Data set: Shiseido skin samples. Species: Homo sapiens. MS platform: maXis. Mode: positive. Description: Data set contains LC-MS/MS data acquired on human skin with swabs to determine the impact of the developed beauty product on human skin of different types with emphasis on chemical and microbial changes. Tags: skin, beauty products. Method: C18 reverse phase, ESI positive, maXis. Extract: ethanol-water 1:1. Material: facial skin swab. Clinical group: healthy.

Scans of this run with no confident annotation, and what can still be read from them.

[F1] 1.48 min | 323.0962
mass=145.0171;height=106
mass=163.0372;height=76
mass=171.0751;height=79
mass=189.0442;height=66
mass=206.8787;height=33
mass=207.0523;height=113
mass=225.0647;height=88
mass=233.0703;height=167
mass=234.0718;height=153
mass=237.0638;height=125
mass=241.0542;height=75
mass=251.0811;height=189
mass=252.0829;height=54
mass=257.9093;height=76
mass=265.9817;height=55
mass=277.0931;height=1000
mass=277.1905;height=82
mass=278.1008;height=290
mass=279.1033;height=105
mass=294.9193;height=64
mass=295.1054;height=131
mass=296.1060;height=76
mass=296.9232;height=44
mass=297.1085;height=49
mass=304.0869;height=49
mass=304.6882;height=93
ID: Best ion formula, uncertain: C16H16N2NaO4+.
Fragment ions: 295.1054 C15H16N2NaO3+; 277.0931 C15H14N2NaO2+; 234.0718 C10H13NNaO4+; 207.0523 C11H8N2NaO+

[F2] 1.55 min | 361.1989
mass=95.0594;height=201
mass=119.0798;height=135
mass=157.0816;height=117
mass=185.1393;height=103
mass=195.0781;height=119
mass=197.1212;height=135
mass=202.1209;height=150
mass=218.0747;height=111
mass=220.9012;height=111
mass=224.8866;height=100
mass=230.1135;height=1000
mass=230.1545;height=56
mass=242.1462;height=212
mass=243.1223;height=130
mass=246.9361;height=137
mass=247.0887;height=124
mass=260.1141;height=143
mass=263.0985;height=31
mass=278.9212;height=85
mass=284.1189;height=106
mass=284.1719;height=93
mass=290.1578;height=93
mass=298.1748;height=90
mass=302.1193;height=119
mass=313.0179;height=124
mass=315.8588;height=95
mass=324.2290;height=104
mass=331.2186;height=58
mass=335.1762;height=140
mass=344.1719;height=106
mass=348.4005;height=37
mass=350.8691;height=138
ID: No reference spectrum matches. No formula scored well. Precursor loses NH3 to 344.1719. By mass alone: 119.0798 C4H11N2O2+.

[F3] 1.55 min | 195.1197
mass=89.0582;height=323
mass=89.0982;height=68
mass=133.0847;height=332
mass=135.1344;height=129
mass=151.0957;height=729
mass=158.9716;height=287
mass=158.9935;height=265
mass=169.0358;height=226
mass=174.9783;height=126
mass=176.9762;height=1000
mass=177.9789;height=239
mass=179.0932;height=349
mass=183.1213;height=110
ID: Best ion formula, uncertain: C11H16NO2+. What was isolated is the M+1 isotope of that ion.

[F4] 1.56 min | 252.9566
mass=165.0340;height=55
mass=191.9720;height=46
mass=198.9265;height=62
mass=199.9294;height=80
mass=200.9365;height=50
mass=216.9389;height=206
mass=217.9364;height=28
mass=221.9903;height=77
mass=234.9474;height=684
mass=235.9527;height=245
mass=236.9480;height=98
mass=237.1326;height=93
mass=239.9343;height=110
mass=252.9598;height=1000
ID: Likely inorganic or metal-containing ion.

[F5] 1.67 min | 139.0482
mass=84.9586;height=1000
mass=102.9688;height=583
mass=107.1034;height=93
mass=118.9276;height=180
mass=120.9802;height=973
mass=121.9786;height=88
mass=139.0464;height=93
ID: Likely inorganic or metal-containing ion.

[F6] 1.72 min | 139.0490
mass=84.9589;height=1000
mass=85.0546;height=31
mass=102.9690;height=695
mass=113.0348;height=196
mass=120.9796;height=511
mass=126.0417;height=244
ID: Likely inorganic or metal-containing ion.

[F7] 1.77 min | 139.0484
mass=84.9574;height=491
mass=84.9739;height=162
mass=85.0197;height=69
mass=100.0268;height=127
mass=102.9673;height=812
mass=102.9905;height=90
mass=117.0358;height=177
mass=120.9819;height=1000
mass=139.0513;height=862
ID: Likely inorganic or metal-containing ion.

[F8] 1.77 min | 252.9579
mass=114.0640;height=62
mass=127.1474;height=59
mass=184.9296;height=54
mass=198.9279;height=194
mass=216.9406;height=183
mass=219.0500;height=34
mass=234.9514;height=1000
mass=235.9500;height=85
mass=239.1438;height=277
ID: Likely inorganic or metal-containing ion.

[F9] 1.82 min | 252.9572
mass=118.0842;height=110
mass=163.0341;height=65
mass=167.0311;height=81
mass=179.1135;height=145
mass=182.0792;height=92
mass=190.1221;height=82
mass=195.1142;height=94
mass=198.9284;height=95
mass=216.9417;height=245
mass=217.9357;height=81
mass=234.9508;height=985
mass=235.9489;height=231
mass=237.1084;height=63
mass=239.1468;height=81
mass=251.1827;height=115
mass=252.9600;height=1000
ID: Likely inorganic or metal-containing ion.

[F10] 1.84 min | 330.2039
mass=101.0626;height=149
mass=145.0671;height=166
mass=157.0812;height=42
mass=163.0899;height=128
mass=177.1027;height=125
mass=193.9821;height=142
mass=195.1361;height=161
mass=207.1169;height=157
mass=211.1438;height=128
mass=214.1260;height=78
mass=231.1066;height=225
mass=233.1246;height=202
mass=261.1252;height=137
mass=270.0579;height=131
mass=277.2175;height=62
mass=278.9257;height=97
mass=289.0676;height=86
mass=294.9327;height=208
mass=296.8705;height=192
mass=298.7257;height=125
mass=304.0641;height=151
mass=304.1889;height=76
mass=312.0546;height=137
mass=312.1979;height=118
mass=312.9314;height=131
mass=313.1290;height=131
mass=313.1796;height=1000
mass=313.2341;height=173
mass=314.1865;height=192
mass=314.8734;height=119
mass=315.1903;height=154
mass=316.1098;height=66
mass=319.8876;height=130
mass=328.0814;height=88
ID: Best ion formula, uncertain: C20H28NO3+. A better scan would help confirm this. Much of the strong signal is not assigned to this ion.

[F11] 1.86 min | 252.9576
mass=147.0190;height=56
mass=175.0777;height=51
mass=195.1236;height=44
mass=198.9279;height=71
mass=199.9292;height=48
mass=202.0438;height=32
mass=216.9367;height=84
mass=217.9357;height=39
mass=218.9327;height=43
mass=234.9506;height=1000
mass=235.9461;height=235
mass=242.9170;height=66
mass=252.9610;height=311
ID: Likely inorganic or metal-containing ion.

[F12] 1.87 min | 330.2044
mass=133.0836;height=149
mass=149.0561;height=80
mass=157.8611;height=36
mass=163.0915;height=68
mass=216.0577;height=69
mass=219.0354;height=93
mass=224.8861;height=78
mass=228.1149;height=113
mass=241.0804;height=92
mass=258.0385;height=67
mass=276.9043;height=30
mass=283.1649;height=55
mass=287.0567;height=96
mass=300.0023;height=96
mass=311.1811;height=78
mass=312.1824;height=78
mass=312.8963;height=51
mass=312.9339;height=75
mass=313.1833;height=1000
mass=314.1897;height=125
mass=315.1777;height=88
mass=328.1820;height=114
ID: Best ion formula, uncertain: C20H28NO3+. A better scan would help confirm this.
Fragment ions: 313.1833 C20H25O3+

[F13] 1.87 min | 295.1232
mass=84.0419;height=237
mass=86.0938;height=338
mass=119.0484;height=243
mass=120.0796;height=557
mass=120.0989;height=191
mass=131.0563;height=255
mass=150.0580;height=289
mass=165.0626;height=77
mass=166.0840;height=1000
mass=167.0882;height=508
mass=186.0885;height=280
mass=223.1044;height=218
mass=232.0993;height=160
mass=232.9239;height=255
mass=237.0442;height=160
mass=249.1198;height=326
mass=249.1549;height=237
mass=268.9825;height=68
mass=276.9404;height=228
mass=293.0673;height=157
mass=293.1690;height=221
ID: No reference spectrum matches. Ranked ion formulas (unconfirmed): C13H19N4O2S+, score 0.18. Precursor loses CH2O2 to 249.1198.

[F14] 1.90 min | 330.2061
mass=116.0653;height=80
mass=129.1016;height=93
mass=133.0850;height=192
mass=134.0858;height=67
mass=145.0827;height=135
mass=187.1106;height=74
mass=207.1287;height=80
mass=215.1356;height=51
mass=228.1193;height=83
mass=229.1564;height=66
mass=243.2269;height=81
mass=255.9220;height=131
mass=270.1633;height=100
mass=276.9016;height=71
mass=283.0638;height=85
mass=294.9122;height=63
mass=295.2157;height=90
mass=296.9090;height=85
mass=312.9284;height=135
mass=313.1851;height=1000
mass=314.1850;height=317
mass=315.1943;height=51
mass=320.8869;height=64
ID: Best ion formula, uncertain: C20H28NO3+. A better scan would help confirm this. Much of the strong signal is not assigned to this ion.

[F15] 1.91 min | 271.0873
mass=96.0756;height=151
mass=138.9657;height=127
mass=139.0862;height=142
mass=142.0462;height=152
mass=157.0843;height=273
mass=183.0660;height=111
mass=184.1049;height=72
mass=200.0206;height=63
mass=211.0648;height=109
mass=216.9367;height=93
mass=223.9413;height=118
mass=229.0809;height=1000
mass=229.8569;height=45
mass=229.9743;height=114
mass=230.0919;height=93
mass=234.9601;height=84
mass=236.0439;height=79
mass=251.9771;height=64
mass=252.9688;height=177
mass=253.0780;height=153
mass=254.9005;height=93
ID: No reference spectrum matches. Ranked ion formulas (unconfirmed): C9H16N2NaO6+, score 0.11. Precursor loses H2O to 253.0780, C2H4O2 to 211.0648, C5H7NO3 to 142.0462.

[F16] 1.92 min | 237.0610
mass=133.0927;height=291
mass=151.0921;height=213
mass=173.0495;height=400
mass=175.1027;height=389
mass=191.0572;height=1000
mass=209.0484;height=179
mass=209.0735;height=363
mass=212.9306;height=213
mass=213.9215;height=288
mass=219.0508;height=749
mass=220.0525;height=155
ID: Likely metal adduct ion. A better scan would help confirm this.
